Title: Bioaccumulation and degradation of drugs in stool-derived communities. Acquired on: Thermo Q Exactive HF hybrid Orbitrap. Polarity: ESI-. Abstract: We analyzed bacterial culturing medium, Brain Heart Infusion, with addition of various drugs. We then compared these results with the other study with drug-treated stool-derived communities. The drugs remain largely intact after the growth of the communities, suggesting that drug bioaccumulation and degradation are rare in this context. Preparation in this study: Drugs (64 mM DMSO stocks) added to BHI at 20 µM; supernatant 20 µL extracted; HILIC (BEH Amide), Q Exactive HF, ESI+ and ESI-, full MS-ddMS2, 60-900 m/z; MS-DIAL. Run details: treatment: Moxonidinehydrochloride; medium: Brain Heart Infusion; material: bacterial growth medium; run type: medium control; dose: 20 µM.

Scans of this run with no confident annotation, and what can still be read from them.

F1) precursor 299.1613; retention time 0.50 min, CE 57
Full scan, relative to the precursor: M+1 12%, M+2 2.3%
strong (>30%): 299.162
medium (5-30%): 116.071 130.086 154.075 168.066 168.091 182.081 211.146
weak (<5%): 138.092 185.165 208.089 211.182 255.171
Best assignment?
Precursor loses CO2 to 255.171. Ranked ion formulas (unconfirmed): C14H23N2O5- 0.59. If right, neutral C14H24N2O5, [M-H]-. If C14H23N2O5-: main product ions: 255.171 C13H23N2O3-, 185.165 C10H21N2O-, 182.081 C9H12NO3-, 168.066 C8H10NO3-, 138.092 C8H12NO-, 130.086 C6H12NO2-, 116.071 C5H10NO2-.

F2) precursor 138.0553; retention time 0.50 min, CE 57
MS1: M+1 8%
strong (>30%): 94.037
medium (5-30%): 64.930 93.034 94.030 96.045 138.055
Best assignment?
Best ion formula, uncertain: C7H8NO2-. Possibly formed in the source. Some main peaks are unassigned, so the spectrum may be mixed.

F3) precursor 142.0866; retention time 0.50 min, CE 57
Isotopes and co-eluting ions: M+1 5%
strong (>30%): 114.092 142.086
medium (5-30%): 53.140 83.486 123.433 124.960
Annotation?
The ion is C7H12NO2-. Possibly formed in the source.
